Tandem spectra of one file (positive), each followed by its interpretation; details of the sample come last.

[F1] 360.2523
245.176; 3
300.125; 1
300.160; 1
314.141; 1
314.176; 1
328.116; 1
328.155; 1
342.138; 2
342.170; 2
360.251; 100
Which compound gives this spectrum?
Ion formula probably C22H34NO3+. Observed at 5.1 min.

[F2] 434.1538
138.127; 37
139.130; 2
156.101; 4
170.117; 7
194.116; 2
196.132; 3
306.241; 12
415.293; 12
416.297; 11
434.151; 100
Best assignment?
Small ions: 170.117 C9H16NO2+, 156.101 C8H14NO2+, 138.127 C9H16N+. No formula scored well. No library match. Observed at 4.9 min.

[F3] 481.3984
58.065; 8 "C3H8N+"
84.080; 2
123.116; 4 "C9H15+"
140.143; 52 "C9H18N+"
141.146; 3
187.107; 1
342.262; 14 "C19H36NO4+"
343.265; 2
437.172; 1
481.398; 100 "C28H53N2O4+ (precursor)"
Best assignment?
Ion C28H53N2O4+, likely [M+H]+ of C28H52N2O4; structure open. Likely class: Fatty Acyls. Observed at 5.1 min.
Candidates for C28H52N2O4 [M+H]+, with the chance of each: Bis(2,2,6,6-tetramethyl-4-piperidyl)sebacate, CC1(C)CC(OC(=O)CCCCCCCCC(=O)OC2CC(C)(C)NC(C)(C)C2)CC(C)(C)N1, p=0.30; CCCCCCCC(C(=O)OC1CC(C)(C)NC(C)(C)C1)C(=O)OC1CC(C)(C)NC(C)(C)C1, p=0.04; something else, p=0.66

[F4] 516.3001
64.883; 2
74.006; 2
86.096; 2
92.019; 2
117.054; 100 "C5H9O3+"
152.022; 2
161.080; 12 "C7H13O4+"
171.112; 4
233.149; 4
438.114; 2
Which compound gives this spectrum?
Ion C22H46NO12+, likely [M+NH4]+ of C22H42O12; structure open. This scan alone may not settle the call. Observed at 4.9 min.
Candidates for C22H42O12 [M+NH4]+, with the chance of each: CCOC(=O)CCOCCOCCOCCOCCOCCOCCOCCOCC(=O)OC, p=0.06; COC(=O)COCCOCCOCCOCCOCCOCCOCCOCCOCC(C)=O (in silico), p=0.05; COC(=O)CCCOCCOCCOCCOCCOCCOCCOCCOCC(=O)OC (in silico), p=0.03; something else, p=0.86

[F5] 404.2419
344.220; 46 "C21H30NO3+ (C2H4O2 lost)"
345.224; 1
358.165; 1
372.148; 1
386.268; 1
404.239; 100 "C23H34NO5+ (precursor)"
Best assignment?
Ion formula probably C23H34NO5+. Observed at 5.1 min.

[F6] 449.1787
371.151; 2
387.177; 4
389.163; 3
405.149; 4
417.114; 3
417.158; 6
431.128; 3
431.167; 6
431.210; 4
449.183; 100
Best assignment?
Mass differences fit H2O to 431.167. No formula scored well. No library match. Observed at 5.1 min.

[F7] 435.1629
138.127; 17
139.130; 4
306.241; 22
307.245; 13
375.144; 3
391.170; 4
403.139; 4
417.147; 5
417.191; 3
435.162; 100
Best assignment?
The ion is C22H27O9+. This scan alone may not settle the call. Observed at 5.0 min.

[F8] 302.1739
56.049; 1
74.059; 10 "C3H8NO+"
135.080; 100 "C9H11O+"
136.083; 7
168.101; 4
241.121; 3
255.137; 3
267.137; 20 "C18H19O2+ (H2O + NH3 lost)"
268.140; 3
302.174; 85 "C18H24NO3+ (precursor)"
Annotation?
[M+H]+ of C18H23NO3; best candidate, uncertain: 4-[2-[4-(3-amino-2-hydroxypropoxy)phenyl]propan-2-yl]phenol, CC(C)(c1ccc(O)cc1)c1ccc(OCC(O)CN)cc1. Observed at 5.0 min.
Candidates, with the chance of each: 4-[2-[4-(3-amino-2-hydroxypropoxy)phenyl]propan-2-yl]phenol, CC(C)(c1ccc(O)cc1)c1ccc(OCC(O)CN)cc1 as [M+H]+, p=0.60; 4-[2-[4-(oxiran-2-ylmethoxy)phenyl]propan-2-yl]phenol, CC(C)(c1ccc(O)cc1)c1ccc(OCC2CO2)cc1 as [M+NH4]+, p=0.03; something else, p=0.37

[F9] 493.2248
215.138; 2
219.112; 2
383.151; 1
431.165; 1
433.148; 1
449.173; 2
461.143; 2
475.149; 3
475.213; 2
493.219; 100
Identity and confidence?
Mass differences fit H2O to 475.213. No formula scored well. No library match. Observed at 4.9 min.

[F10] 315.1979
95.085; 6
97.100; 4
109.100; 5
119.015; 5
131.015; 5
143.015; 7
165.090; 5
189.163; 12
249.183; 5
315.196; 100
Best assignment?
Tentative formulas, best first: C17H31O3S+ 0.70. Assuming C17H31O3S+: fragment formulas: 249.183 C16H25O2+, 189.163 C14H21+, 165.090 C10H13O2+, 143.015 C6H7O2S+, 131.015 C5H7O2S+, 119.015 C4H7O2S+, 109.100 C8H13+, 97.100 C7H13+, 95.085 C7H11+. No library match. Observed at 5.1 min.

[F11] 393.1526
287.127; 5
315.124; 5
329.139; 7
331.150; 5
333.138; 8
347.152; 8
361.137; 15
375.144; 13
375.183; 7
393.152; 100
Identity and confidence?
Ion formula probably C20H25O8+. This scan alone may not settle the call. Observed at 4.8 min.

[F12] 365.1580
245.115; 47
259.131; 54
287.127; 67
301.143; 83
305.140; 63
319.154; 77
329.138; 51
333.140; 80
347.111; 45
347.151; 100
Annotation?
No formula scored well. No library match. Observed at 5.0 min.

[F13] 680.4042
59.049; 5 "C3H7O+"
87.043; 7 "C4H7O2+"
89.059; 29 "C4H9O2+"
113.059; 1
117.054; 100 "C5H9O3+"
117.090; 2
131.069; 3
133.085; 26 "C6H13O3+"
161.080; 9 "C7H13O4+"
177.111; 5 "C8H17O4+"
What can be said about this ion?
[M+NH4]+ of C29H58O16; best candidate, uncertain: COC(=O)COCCOCCOCCOCCOCCOCCOCCOCCOCCOCCOCCOCCOCCO. Likely class: Carboxylic acids and derivatives. Observed at 4.9 min.
Candidates for C29H58O16 [M+NH4]+, with the chance of each: COC(=O)COCCOCCOCCOCCOCCOCCOCCOCCOCCOCCOCCOCCOCCO, p=0.69; O=C(O)CCOCCOCCOCCOCCOCCOCCOCCOCCOCCOCCOCCOCCOCCO, p=0.03; something else, p=0.28

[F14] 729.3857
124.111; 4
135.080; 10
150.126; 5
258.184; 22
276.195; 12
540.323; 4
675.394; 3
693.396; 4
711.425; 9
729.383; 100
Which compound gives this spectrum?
Small ions: 150.126 C10H16N+, 135.080 C9H11O+, 124.111 C8H14N+. No formula scored well. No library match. Observed at 5.0 min.

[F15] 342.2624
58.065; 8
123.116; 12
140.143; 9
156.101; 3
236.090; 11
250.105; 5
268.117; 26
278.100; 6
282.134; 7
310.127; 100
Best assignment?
Small ions: 140.143 C9H18N+, 123.116 C9H15+, 58.065 C3H8N+. No formula scored well. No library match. Observed at 5.1 min.

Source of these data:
Source given for the study: environmental samples
MS platform: LTQ Orbitrap Elite
Material: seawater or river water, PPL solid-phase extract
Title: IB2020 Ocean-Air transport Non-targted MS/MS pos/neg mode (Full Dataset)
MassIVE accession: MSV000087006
